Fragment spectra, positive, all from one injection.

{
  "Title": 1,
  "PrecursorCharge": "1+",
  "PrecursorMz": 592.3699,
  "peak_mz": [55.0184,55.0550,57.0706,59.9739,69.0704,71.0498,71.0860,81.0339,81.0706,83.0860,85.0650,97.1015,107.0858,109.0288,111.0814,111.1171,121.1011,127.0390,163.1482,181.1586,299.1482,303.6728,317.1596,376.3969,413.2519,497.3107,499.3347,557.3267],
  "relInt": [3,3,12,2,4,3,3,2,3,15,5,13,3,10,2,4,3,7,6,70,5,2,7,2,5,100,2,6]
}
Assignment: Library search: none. Ranked ion formulas (unconfirmed): C29H54NO11+ (score 0.66, explains 74%). If C29H54NO11+: fragments: 497.3107 C27H45O8+, 317.1596 C15H25O7+, 299.1482 C15H23O6+, 181.1586 C12H21O+, 163.1482 C12H19+, 127.0390 C6H7O3+, 109.0288 C6H5O2+, 97.1015 C7H13+, 85.0650 C5H9O+, 83.0860 C6H11+, 57.0706 C4H9+. Elutes at 1040 s.

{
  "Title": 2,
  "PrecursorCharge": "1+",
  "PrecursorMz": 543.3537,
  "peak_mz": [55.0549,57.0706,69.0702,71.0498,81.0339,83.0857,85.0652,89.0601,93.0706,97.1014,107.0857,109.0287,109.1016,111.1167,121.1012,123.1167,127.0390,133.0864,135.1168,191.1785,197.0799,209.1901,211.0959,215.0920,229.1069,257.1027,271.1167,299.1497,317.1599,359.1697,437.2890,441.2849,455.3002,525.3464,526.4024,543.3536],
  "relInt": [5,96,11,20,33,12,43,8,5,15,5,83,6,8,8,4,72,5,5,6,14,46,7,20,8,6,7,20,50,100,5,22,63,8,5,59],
  "annotation": ["C4H7+","C4H9+","C5H9+","C4H7O+","C5H5O+","C6H11+","C5H9O+","C4H9O2+","C7H9+","C7H13+","C8H11+","C6H5O2+","C8H13+","C8H15+","C9H13+","C9H15+","C6H7O3+","C6H13O3+","C10H15+","","","C14H25O+","C11H15O4+","C10H15O5+","C11H17O5+","C12H17O6+","","C15H23O6+","C15H25O7+","C17H27O8+ loss of C12H24O","C25H41O6+ loss of C4H10O3","C24H41O7+ loss of C5H10O2","C25H43O7+ loss of C4H8O2","","","C29H51O9+ precursor"]
}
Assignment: Best ion formula, uncertain: C29H51O9+. Confidence 0.53. Elutes at 1059 s.

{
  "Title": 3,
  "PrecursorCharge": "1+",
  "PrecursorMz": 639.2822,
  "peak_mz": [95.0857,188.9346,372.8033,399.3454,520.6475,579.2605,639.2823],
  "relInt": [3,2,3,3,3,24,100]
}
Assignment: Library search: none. No confident formula. Neutral losses: C2H4O2 to 579.2605. By mass alone: 95.0857 C7H11+. Elutes at 1034 s.

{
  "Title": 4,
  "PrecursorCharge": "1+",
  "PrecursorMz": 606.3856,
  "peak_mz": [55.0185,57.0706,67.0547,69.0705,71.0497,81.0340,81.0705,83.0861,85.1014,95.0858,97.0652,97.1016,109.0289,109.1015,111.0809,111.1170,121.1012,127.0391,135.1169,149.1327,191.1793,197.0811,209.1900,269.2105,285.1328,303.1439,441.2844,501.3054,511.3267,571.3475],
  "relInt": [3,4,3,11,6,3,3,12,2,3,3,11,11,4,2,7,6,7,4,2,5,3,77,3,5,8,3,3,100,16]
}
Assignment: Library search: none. Ranked ion formulas (unconfirmed): C30H56NO11+ (score 0.55, explains 80%). If C30H56NO11+: peaks explained: 571.3475 C30H51O10+, 511.3267 C28H47O8+, 303.1439 C14H23O7+, 285.1328 C14H21O6+, 209.1900 C14H25O+, 191.1793 C14H23+, 135.1169 C10H15+, 127.0391 C6H7O3+, 121.1012 C9H13+, 111.1170 C8H15+, 109.1015 C8H13+, 109.0289 C6H5O2+, 97.1016 C7H13+, 83.0861 C6H11+, 71.0497 C4H7O+, 69.0705 C5H9+. Neutral losses: H2O + NH3 to 571.3475. Elutes at 1065 s.

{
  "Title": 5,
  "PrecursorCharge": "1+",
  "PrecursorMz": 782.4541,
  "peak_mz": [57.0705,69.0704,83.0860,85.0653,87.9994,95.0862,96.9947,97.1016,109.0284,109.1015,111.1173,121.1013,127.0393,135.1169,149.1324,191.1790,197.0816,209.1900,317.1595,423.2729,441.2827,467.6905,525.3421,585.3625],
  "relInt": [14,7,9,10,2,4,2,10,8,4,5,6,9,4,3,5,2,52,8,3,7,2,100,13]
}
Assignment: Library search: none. No confident formula. By mass alone: 127.0393 C6H7O3+, 121.1013 C9H13+, 111.1173 C8H15+, 109.0284 C6H5O2+, 97.1016 C7H13+, 83.0860 C6H11+, 69.0704 C5H9+. Elutes at 1046 s.

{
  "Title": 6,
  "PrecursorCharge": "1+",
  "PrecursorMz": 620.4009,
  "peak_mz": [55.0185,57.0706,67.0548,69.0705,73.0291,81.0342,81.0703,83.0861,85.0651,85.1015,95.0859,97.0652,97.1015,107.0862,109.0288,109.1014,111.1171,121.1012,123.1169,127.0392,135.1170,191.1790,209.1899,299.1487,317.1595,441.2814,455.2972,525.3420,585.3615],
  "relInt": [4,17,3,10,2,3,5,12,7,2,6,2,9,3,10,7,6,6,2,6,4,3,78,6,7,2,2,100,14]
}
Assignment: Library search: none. Ranked ion formulas (unconfirmed): C31H58NO11+ (score 0.43, explains 73%). By mass alone: 127.0392 C6H7O3+, 121.1012 C9H13+, 111.1171 C8H15+, 109.1014 C8H13+, 109.0288 C6H5O2+, 97.1015 C7H13+, 95.0859 C7H11+, 85.0651 C5H9O+. Elutes at 1076 s.

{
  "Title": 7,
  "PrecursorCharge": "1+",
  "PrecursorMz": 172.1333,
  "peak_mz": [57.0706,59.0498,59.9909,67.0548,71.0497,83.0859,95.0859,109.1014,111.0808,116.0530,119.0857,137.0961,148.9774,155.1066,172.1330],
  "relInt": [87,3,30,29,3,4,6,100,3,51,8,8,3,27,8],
  "annotation": ["C4H9+ loss of C5H9NO2","","","C5H7+ loss of C4H11NO2","","C6H11+ loss of C3H7NO2","C7H11+ loss of C2H7NO2","C8H13+ loss of CH5NO2","","","C9H11+ loss of 2 H2O + NH3","C9H13O+ loss of H2O + NH3","","C9H15O2+ loss of NH3","C9H18NO2+ precursor"]
}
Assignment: Likely formula C9H14O2 ([M+NH4]+, ion C9H18NO2+). Confidence 0.83. Elutes at 1039 s.

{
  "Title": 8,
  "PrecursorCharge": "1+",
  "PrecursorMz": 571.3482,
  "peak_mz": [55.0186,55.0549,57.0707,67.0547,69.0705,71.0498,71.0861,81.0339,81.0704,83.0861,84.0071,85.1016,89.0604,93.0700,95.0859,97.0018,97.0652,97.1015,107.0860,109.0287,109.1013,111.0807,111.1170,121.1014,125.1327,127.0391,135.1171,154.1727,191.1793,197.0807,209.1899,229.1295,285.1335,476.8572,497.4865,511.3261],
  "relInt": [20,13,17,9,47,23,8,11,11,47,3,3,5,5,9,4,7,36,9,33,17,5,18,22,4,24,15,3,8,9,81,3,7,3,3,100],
  "annotation": ["C3H3O+","C4H7+","C4H9+","C5H7+","C5H9+","C4H7O+","C5H11+","C5H5O+","C6H9+","C6H11+","","","C4H9O2+","C7H9+","C7H11+","","C6H9O+","C7H13+","C8H11+","C6H5O2+","C8H13+","C7H11O+","C8H15+","C9H13+","C9H17+","C6H7O3+","C10H15+","","C14H23+","C10H13O4+","C14H25O+","","C14H21O6+","","","C28H47O8+ loss of C2H4O2"]
}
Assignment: Likely formula C30H50O10 ([M+H]+, ion C30H51O10+). Confidence 0.78. Elutes at 1078 s.

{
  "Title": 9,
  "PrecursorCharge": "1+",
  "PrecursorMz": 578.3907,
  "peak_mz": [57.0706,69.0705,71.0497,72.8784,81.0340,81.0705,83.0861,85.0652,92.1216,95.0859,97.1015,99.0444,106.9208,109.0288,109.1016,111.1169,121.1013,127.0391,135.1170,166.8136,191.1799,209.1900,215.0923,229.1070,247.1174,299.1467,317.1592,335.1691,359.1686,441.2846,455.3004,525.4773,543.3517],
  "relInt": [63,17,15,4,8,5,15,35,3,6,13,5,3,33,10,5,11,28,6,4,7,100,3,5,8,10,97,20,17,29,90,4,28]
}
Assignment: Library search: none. No confident formula. By mass alone: 135.1170 C10H15+, 127.0391 C6H7O3+, 121.1013 C9H13+, 111.1169 C8H15+, 109.1016 C8H13+, 109.0288 C6H5O2+, 99.0444 C5H7O2+, 97.1015 C7H13+, 95.0859 C7H11+, 85.0652 C5H9O+, 83.0861 C6H11+, 81.0340 C5H5O+. Elutes at 1059 s.

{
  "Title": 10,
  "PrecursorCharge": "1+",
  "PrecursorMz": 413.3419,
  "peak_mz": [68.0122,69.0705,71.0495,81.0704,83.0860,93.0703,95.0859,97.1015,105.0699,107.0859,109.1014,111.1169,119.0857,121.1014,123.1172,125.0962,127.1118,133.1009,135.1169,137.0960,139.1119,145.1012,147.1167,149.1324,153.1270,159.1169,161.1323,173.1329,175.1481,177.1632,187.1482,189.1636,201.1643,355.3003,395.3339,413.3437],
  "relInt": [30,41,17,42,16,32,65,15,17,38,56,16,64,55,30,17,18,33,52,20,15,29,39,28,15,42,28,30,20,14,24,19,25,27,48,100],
  "annotation": ["","C5H9+","C4H7O+","C6H9+","C6H11+","C7H9+","C7H11+","C7H13+","C8H9+","C8H11+","C8H13+","C8H15+","C9H11+","C9H13+","C9H15+","C8H13O+","C8H15O+","C10H13+","C10H15+","C9H13O+","C9H15O+","C11H13+","C11H15+","C11H17+","C10H17O+","C12H15+","C12H17+","C13H17+","C13H19+","C13H21+","C14H19+","C14H21+","C15H21+","C25H39O+ loss of C3H6O","","C28H45O2+ precursor"]
}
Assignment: Best ion formula, uncertain: C28H45O2+. Confidence 0.76. Elutes at 1071 s.

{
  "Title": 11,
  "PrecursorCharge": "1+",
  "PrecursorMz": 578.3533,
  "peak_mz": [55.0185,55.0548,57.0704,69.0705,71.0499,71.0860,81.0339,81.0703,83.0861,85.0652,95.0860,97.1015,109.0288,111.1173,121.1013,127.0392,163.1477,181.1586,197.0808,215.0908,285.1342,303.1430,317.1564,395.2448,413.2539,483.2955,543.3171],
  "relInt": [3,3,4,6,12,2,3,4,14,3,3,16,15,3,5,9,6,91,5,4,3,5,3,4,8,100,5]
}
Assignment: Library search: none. No confident formula. By mass alone: 127.0392 C6H7O3+, 121.1013 C9H13+, 109.0288 C6H5O2+, 97.1015 C7H13+. Elutes at 1002 s.

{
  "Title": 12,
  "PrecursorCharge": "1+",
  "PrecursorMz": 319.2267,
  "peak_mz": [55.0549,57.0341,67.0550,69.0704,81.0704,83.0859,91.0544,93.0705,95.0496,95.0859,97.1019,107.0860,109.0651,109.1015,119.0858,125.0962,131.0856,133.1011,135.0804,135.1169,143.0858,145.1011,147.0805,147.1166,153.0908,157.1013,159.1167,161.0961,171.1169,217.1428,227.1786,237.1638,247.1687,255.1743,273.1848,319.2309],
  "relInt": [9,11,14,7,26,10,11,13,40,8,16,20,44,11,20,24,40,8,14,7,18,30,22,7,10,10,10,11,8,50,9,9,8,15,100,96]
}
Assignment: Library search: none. No confident formula. Neutral losses: C2H6O to 273.1848. By mass alone: 171.1169 C13H15+, 159.1167 C12H15+, 157.1013 C12H13+, 147.1166 C11H15+, 145.1011 C11H13+, 143.0858 C11H11+, 135.1169 C10H15+, 135.0804 C9H11O+, 133.1011 C10H13+, 131.0856 C10H11+, 125.0962 C8H13O+, 119.0858 C9H11+, 109.1015 C8H13+, 109.0651 C7H9O+, 107.0860 C8H11+, 95.0859 C7H11+, 95.0496 C6H7O+, 91.0544 C7H7+, 83.0859 C6H11+, 69.0704 C5H9+. Elutes at 1039 s.

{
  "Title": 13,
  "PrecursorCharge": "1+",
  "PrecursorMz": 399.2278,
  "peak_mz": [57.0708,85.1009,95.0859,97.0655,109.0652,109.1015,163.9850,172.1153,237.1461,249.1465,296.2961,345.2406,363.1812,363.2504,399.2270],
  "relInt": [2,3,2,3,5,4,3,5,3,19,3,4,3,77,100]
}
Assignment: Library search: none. No confident formula. Neutral losses: HCl to 363.2504. By mass alone: 109.1015 C8H13+, 109.0652 C7H9O+. Elutes at 1017 s.

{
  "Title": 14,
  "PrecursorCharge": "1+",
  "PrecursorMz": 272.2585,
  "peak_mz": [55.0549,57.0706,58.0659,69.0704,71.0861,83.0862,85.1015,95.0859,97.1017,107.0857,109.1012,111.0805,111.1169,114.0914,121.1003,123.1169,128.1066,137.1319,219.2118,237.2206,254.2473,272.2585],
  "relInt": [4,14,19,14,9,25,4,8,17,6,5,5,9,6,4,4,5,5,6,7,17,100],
  "annotation": ["C4H7+","C4H9+","C3H8N+","C5H9+","C5H11+","C6H11+ loss of C10H23NO2","C6H13+ loss of C10H21NO2","C7H11+ loss of C9H23NO2","C7H13+ loss of C9H21NO2","C8H11+ loss of C8H23NO2","C8H13+ loss of C8H21NO2","C7H11O+ loss of C9H23NO","C8H15+ loss of C8H19NO2","C6H12NO+ loss of C10H22O","C9H13+ loss of C7H21NO2","C9H15+ loss of C7H19NO2","C7H14NO+ loss of C9H20O","C10H17+ loss of C6H17NO2","C16H27+ loss of 2 H2O + NH3","C16H29O+ loss of H2O + NH3","C16H32NO+ loss of H2O","C16H34NO2+ precursor"]
}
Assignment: Likely formula C16H33NO2 ([M+H]+, ion C16H34NO2+). Confidence 0.89. Elutes at 1052 s.

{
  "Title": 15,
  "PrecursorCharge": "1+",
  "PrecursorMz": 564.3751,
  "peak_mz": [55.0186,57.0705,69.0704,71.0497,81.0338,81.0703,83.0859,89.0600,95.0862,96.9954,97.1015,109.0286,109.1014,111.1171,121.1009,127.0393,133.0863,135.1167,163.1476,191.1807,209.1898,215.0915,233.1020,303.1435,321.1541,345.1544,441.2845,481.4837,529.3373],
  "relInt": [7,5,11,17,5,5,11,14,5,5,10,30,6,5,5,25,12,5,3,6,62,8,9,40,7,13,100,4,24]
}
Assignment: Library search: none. No confident formula. Neutral losses: H2O + NH3 to 529.3373. By mass alone: 133.0863 C6H13O3+, 127.0393 C6H7O3+, 121.1009 C9H13+, 109.1014 C8H13+, 109.0286 C6H5O2+, 97.1015 C7H13+, 89.0600 C4H9O2+, 83.0859 C6H11+, 81.0703 C6H9+. Elutes at 1021 s.

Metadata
Source: Solanum
Acquired on: Q Exactive Plus
Preparation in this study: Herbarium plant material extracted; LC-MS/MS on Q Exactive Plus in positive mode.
Method: positive mode, Q Exactive Plus
Material: herbarium plant specimen
Dataset: RFA Herbarium Solanum samples 2018
MassIVE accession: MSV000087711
